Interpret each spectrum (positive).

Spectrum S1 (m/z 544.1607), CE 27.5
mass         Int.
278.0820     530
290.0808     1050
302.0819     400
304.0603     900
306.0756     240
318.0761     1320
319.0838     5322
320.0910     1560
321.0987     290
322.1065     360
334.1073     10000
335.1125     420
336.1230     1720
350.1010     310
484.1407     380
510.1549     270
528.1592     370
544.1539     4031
Candidate ion formulas, none certain: C30H26NO9+, score 0.61. The first would be C30H25NO9 as [M+H]+. Under C30H26NO9+: peaks explained: 336.1230 C20H18NO4+, 334.1073 C20H16NO4+.

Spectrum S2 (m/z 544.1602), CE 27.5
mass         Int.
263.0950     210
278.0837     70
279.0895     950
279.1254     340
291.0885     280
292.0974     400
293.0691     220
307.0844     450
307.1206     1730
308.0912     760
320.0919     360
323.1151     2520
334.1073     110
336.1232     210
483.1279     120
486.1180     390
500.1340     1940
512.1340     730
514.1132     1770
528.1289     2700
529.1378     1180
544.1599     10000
Losses from the precursor: CH4O to 512.1340. Ion C30H26NO9+, likely [M+H]+ of C30H25NO9; structure open. (p = 0.81).

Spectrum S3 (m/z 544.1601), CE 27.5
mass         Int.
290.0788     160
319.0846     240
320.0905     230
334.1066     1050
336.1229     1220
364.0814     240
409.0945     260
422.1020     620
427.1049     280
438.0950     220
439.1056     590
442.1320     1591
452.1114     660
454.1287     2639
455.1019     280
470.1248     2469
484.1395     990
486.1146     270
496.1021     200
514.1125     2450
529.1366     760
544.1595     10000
Losses from the precursor: C2H4O2 to 484.1395. Fragment formulas: 514.1125 C28H20NO9+, 470.1248 C27H20NO7+, 454.1287 C27H20NO6+, 336.1229 C20H18NO4+. Tentative composition C30H26NO9+. Class: Pyrroles. (p = 0.81).
Possible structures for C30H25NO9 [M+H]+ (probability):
- Lamellarin W, COc1ccc(-c2c3c4cc(OC)c(O)cc4oc(=O)c3n3ccc4c(OC)c(OC)c(OC)cc4c23)cc1O 0.12
- COc1cc(-c2c3c4cc(OC)c(O)cc4oc(=O)c3n3ccc4c(OC)c(OC)c(OC)cc4c23)ccc1O 0.08
- Lamellarin epsilon, COc1cc2c(cc1O)oc(=O)c1c2c(-c2ccc(OC)c(OC)c2)c2c3cc(OC)c(OC)c(O)c3ccn21 0.04
- none of these 0.76

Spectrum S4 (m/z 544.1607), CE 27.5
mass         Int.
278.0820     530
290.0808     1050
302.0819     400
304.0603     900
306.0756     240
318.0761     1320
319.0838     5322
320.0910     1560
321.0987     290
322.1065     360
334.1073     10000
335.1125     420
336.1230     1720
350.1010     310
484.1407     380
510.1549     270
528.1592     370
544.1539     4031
Candidate ion formulas, none certain: C30H26NO9+, score 0.61. The first would be C30H25NO9 as [M+H]+.

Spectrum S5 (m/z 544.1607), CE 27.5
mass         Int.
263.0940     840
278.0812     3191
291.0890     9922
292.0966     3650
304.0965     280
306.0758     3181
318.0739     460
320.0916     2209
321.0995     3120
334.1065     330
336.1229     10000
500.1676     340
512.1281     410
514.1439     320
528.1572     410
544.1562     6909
Candidate ion formulas, none certain: C30H26NO9+, score 0.56. The first would be C30H25NO9 as [M+H]+.

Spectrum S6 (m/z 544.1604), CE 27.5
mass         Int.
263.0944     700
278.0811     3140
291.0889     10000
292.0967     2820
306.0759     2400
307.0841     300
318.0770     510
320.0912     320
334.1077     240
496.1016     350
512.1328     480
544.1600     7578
Candidate ion formulas, none certain: C30H26NO9+, score 0.69. The first would be C30H25NO9 as [M+H]+.

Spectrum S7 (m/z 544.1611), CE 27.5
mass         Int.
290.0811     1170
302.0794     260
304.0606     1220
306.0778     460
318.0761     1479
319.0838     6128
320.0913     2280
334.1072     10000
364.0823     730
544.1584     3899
Candidate ion formulas, none certain: C30H26NO9+, score 0.42.

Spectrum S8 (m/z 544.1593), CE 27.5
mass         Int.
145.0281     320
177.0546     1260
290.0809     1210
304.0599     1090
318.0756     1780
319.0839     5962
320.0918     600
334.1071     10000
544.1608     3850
Candidate ion formulas, none certain: C30H26NO9+, score 0.41.

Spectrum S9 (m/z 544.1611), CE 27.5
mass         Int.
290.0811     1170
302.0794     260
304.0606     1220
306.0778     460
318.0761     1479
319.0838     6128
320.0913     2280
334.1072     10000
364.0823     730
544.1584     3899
Candidate ion formulas, none certain: C30H26NO9+, score 0.42.

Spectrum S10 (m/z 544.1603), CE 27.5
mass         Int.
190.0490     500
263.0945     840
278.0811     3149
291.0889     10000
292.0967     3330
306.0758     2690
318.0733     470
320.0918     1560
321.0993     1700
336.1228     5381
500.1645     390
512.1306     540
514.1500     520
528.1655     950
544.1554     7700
Candidate ion formulas, none certain: C30H26NO9+, score 0.63. The first would be C30H25NO9 as [M+H]+. Under C30H26NO9+: peaks explained: 336.1228 C20H18NO4+, 306.0758 C18H12NO4+, 292.0967 C18H14NO3+, 278.0811 C17H12NO3+.

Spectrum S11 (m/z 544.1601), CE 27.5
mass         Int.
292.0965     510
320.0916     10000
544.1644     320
Candidate ion formulas, none certain: C30H26NO9+, score 0.71. The first would be C30H25NO9 as [M+H]+.

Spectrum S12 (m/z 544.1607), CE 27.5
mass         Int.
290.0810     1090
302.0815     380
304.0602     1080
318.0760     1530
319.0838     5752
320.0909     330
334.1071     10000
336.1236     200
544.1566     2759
Candidate ion formulas, none certain: C30H26NO9+, score 0.64.

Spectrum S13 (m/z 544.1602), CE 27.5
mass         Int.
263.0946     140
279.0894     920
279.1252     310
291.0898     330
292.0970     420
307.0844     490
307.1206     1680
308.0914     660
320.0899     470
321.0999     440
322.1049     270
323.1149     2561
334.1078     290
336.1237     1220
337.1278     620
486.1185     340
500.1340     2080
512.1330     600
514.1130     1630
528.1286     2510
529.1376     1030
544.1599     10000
Losses from the precursor: CH4O to 512.1330. Ion C30H26NO9+, likely [M+H]+ of C30H25NO9; structure open. (p = 0.81).

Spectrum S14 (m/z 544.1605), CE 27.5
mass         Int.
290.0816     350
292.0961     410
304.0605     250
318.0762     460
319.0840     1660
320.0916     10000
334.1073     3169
Candidate ion formulas, none certain: C30H26NO9+, score 0.72.

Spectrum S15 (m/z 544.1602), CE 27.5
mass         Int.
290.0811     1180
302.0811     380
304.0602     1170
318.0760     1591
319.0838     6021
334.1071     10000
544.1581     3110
Candidate ion formulas, none certain: C30H26NO9+, score 0.71.

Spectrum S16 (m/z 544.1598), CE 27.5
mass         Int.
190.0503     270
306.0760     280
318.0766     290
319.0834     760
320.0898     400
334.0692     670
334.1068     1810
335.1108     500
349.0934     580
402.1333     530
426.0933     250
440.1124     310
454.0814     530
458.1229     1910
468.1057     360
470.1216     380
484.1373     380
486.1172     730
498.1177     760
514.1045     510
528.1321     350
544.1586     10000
Losses from the precursor: C2H6O to 498.1177. Candidate ion formulas, none certain: C22H30N3O11S+, score 0.36.

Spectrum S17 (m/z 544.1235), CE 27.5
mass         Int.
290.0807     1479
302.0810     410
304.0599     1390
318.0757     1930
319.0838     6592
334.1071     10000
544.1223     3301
Candidate ion formulas, none certain: C29H22NO10+, score 0.72.

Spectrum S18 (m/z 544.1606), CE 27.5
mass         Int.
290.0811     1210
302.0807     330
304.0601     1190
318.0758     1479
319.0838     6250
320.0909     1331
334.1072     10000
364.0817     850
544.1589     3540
Candidate ion formulas, none certain: C30H26NO9+, score 0.63.

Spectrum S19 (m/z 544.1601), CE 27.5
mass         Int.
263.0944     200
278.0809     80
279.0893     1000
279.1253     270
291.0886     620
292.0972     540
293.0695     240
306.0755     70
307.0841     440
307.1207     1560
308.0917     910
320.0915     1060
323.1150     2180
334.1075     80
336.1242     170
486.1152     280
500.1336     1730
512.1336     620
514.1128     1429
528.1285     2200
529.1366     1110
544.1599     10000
Losses from the precursor: CH4O to 512.1336. Main product ions: 528.1285 C29H22NO9+, 514.1128 C28H20NO9+, 512.1336 C29H22NO8+, 500.1336 C28H22NO8+, 320.0915 C19H14NO4+, 308.0917 C18H14NO4+. Ion C30H26NO9+, likely [M+H]+ of C30H25NO9; structure open. (p = 0.81).

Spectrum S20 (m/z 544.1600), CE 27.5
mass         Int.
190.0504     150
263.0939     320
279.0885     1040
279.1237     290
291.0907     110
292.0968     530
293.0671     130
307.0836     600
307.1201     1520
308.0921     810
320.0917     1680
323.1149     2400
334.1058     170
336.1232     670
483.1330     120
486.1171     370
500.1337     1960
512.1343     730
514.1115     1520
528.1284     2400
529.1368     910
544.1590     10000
Losses from the precursor: CH4O to 512.1343. Ion C30H26NO9+, likely [M+H]+ of C30H25NO9; structure open. (p = 0.81).

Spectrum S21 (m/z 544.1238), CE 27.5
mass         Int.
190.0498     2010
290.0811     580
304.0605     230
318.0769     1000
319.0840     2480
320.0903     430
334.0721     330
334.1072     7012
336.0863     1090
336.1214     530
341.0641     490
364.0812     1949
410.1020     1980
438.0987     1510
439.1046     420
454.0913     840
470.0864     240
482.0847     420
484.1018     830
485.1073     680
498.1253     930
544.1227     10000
Losses from the precursor: C2H4O2 to 484.1018. Candidate ion formulas, none certain: C21H26N3O12S+, score 0.16.

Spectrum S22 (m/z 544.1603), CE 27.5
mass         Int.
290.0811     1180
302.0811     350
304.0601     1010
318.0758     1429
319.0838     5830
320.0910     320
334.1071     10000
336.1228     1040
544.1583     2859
Candidate ion formulas, none certain: C30H26NO9+, score 0.72. The first would be C30H25NO9 as [M+H]+. Under C30H26NO9+: peaks explained: 336.1228 C20H18NO4+, 334.1071 C20H16NO4+, 318.0758 C19H12NO4+, 290.0811 C18H12NO3+.

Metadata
Source given for the study: Coptis chinensis
Instrument: Q Exactive
Dataset: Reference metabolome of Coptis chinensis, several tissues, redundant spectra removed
